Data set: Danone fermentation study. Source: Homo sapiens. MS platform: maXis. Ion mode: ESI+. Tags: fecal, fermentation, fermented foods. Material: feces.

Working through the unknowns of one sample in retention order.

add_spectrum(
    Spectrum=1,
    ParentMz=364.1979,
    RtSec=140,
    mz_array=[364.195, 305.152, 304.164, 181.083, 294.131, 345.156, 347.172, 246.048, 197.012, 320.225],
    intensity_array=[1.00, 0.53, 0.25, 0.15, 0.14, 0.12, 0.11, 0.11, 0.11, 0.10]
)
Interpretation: Precursor loses NH3 to 347.172. Formula: undetermined. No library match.

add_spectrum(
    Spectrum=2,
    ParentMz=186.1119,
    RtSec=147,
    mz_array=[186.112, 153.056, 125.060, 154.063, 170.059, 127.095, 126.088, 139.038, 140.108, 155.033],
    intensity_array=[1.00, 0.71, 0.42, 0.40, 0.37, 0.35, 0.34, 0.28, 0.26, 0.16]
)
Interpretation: Ion formula probably C9H16NO3+. Some main peaks are unassigned, so the spectrum may be mixed.

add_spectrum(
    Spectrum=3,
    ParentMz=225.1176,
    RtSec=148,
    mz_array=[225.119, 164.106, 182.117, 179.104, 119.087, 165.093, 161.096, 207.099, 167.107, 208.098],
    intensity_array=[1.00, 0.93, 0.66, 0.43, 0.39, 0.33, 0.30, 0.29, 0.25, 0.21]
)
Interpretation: Formula: undetermined. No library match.

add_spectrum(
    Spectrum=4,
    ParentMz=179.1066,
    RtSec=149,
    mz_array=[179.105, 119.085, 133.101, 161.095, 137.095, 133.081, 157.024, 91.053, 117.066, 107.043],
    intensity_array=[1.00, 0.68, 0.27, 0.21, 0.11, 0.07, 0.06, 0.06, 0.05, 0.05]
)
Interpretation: Ion C11H15O2+, likely [M+H]+ of C11H14O2; structure open. This scan alone may not settle the call.
Assigned peaks: m/z 119.085 C9H11+; m/z 133.101 C10H13+; m/z 137.095 C9H13O+; m/z 161.095 C11H13O+; m/z 179.105 C11H15O2+ precursor
Chance of each structure for C11H14O2 [M+H]+: 0.12 2-Phenylpropyl Acetate, CC(=O)OCC(C)c1ccccc1; 0.03 [(1R,2S,3S,6R,7R)-2-tricyclo[4.2.1.03,7]non-4-enyl] acetate, CC(=O)OC1C2CC3C=CC1C3C2; 0.85 something else

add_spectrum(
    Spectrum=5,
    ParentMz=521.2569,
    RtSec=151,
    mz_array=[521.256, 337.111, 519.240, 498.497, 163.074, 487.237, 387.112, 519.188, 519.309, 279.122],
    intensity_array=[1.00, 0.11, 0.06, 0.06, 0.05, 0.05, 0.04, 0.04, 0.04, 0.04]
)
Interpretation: Ion formula probably C22H42NaO12+. Another ion of the same compound would help confirm this.

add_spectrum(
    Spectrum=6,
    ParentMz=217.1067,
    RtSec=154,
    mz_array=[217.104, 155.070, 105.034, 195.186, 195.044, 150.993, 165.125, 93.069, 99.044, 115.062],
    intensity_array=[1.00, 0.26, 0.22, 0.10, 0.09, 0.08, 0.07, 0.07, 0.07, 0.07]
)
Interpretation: Fragments with one fitting formula: 155.070 C8H11O3+, 93.069 C7H9+. Formula: undetermined. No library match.

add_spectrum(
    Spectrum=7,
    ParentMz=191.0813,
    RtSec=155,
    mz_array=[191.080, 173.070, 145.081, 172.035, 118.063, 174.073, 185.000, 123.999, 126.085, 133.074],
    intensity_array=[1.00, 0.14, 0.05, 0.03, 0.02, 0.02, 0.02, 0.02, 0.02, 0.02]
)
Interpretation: Ion formula probably C10H11N2O2+.

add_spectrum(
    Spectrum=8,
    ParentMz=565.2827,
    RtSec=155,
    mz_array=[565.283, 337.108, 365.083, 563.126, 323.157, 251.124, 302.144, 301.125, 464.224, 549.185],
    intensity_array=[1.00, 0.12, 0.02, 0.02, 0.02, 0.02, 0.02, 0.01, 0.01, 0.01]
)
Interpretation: Ion formula probably C24H46NaO13+. Another ion of the same compound would help confirm this.

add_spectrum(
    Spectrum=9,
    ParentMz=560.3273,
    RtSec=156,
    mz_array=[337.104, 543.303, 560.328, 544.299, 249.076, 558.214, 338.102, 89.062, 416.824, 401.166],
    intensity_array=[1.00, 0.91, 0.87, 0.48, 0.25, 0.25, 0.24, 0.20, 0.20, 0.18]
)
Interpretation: Composition C24H50NO13+; not identified further. This scan alone may not settle the call.

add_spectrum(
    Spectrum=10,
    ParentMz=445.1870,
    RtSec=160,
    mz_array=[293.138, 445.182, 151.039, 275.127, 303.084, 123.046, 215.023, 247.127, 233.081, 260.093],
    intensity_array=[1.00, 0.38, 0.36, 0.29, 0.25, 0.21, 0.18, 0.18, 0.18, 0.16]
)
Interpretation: Ion formula probably C24H29O8+. This scan alone may not settle the call.

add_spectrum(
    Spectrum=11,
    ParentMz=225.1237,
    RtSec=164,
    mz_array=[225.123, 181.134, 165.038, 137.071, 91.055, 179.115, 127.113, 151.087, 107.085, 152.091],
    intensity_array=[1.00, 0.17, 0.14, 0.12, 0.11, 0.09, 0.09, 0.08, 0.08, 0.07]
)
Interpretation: Ion formula probably C11H17N2O3+.

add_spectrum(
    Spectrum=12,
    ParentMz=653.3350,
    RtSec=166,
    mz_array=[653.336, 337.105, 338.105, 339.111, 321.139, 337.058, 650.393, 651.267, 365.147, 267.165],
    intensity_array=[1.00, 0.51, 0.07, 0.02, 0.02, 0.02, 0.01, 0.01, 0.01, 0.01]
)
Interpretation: Ion C28H54NaO15+, likely [M+Na]+ of C28H54O15; structure open. Another ion of the same compound would help confirm this.

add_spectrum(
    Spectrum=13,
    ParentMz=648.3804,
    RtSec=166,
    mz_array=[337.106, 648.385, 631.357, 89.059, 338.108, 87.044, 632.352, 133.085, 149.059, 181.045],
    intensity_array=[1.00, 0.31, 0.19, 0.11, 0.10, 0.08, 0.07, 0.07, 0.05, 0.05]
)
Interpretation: Ion formula probably C28H58NO15+. This scan alone may not settle the call.
Assigned peaks: m/z 87.044 C4H7O2+; m/z 89.059 C4H9O2+; m/z 133.085 C6H13O3+; m/z 149.059 C9H9O2+; m/z 337.106 C20H17O5+; m/z 648.385 C28H58NO15+ precursor

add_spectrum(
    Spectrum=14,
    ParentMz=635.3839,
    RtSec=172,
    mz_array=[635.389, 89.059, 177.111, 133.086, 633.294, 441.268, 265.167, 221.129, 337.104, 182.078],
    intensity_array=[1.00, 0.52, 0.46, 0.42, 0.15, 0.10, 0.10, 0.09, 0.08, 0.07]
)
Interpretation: Fragments with one fitting formula: 133.086 C6H13O3+, 89.059 C4H9O2+. Formula: undetermined. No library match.

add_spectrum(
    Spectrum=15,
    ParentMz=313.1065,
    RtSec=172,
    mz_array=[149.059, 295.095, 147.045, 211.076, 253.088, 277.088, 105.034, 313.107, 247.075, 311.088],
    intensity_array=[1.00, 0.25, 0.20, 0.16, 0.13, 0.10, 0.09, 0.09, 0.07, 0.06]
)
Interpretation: Ion C18H17O5+, likely [M+H]+ of C18H16O5; structure open. This scan alone may not settle the call.
Assigned peaks: m/z 105.034 C7H5O+; m/z 147.045 C9H7O2+; m/z 149.059 C9H9O2+; m/z 211.076 C14H11O2+; m/z 247.075 C17H11O2+; m/z 295.095 C18H15O4+; m/z 313.107 C18H17O5+ precursor

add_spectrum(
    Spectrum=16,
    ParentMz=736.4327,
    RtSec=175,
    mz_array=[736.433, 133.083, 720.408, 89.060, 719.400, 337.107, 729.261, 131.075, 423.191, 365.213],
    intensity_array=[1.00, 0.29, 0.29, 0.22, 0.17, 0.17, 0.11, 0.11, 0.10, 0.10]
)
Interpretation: Fragments with one fitting formula: 89.060 C4H9O2+. Formula: undetermined. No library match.

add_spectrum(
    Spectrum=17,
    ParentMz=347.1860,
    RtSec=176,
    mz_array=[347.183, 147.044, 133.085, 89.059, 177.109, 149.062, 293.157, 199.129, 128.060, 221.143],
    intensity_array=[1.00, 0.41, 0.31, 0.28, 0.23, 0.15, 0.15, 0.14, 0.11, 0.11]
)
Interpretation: Ion formula probably C20H27O5+.

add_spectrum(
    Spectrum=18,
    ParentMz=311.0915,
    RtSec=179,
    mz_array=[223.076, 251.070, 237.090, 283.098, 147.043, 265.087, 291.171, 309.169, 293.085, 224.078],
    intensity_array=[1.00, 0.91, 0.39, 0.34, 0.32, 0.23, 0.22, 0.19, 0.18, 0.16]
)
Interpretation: Ion C18H15O5+, likely [M+H]+ of C18H14O5; structure open.
Assigned peaks: m/z 147.043 C9H7O2+; m/z 223.076 C15H11O2+; m/z 237.090 C16H13O2+; m/z 251.070 C16H11O3+; m/z 265.087 C17H13O3+; m/z 283.098 C17H15O4+

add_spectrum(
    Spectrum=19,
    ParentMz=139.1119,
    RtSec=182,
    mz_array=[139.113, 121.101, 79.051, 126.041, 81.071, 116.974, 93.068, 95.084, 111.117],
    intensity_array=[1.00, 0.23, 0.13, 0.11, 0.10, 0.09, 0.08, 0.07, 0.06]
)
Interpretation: Composition C9H15O+; not identified further. This scan alone may not settle the call.

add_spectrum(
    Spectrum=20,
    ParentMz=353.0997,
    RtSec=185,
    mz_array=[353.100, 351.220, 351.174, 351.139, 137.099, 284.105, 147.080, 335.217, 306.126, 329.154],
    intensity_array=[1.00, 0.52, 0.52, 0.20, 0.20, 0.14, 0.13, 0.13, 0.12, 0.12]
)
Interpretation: Ion formula probably C18H18NaO6+. Another ion of the same compound would help confirm this.

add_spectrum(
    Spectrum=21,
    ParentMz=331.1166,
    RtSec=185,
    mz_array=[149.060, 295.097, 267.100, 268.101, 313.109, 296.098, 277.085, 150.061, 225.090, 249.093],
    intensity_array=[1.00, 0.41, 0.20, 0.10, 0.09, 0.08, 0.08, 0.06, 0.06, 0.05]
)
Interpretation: Ion C18H19O6+, likely [M+H]+ of C18H18O6; structure open.
Assigned peaks: m/z 149.060 C9H9O2+; m/z 225.090 C15H13O2+; m/z 267.100 C17H15O3+; m/z 277.085 C18H13O3+; m/z 295.097 C18H15O4+

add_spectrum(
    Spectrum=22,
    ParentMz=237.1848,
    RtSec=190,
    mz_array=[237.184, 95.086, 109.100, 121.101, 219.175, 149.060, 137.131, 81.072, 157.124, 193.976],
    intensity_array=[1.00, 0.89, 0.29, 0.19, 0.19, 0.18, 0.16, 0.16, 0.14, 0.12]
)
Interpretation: Composition C15H25O2+; not identified further.

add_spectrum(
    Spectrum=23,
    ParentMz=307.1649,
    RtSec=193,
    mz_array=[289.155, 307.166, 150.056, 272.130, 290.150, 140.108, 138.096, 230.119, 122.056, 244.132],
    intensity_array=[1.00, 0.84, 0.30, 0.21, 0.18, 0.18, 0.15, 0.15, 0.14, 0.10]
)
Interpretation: Ion formula probably C16H23N2O4+. This scan alone may not settle the call.
Assigned peaks: m/z 140.108 C8H14NO+; m/z 244.132 C15H18NO2+; m/z 289.155 C16H21N2O3+; m/z 307.166 C16H23N2O4+ precursor

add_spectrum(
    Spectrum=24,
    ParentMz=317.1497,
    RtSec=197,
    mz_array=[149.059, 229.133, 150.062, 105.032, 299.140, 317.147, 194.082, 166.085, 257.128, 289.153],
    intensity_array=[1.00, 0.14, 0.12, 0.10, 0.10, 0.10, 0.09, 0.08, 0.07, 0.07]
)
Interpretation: Ion C17H21N2O4+, likely [M+H]+ of C17H20N2O4; structure open.
Assigned peaks: m/z 105.032 C7H5O+; m/z 149.059 C9H9O2+; m/z 194.082 C10H12NO3+; m/z 229.133 C14H17N2O+; m/z 257.128 C15H17N2O2+; m/z 289.153 C16H21N2O3+; m/z 299.140 C17H19N2O3+; m/z 317.147 C17H21N2O4+ precursor

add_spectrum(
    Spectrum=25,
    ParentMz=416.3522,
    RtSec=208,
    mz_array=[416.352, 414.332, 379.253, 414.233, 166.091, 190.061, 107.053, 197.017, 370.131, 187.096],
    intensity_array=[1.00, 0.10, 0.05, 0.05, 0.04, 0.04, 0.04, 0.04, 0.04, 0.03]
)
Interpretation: Ion formula probably C27H46NO2+.

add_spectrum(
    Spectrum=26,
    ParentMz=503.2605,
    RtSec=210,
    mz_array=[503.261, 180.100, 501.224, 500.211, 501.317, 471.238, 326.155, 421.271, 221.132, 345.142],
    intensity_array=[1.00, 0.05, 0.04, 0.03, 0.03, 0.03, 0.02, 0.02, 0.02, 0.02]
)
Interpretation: Ion formula probably C26H40NaO8+. This scan alone may not settle the call.

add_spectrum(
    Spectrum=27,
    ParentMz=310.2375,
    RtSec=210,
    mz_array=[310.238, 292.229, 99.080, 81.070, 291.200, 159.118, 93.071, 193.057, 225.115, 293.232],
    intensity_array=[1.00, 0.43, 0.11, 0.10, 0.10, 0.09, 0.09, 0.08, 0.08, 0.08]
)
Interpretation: Ion formula probably C18H32NO3+.

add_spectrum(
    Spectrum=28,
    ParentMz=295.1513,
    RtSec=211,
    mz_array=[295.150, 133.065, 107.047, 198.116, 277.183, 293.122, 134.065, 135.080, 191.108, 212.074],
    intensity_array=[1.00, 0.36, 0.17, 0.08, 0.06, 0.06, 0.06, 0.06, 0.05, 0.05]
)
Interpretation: Formula: undetermined. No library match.

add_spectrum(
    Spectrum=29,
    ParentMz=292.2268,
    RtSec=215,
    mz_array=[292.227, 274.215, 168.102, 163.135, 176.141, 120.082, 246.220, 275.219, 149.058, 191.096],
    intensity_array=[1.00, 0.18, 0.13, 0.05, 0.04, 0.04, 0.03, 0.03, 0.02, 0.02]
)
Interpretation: Ion C18H30NO2+, likely [M+H]+ of C18H29NO2; structure open.
Assigned peaks: m/z 120.082 C8H10N+; m/z 163.135 C11H17N+•; m/z 168.102 C9H14NO2+; m/z 246.220 C17H28N+; m/z 274.215 C18H28NO+; m/z 292.227 C18H30NO2+ precursor

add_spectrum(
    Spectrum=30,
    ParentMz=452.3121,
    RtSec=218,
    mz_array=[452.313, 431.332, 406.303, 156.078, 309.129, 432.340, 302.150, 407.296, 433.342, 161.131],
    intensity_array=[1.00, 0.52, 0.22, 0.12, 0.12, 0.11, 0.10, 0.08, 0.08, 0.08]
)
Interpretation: Composition C24H42N3O5+; not identified further. This scan alone may not settle the call.
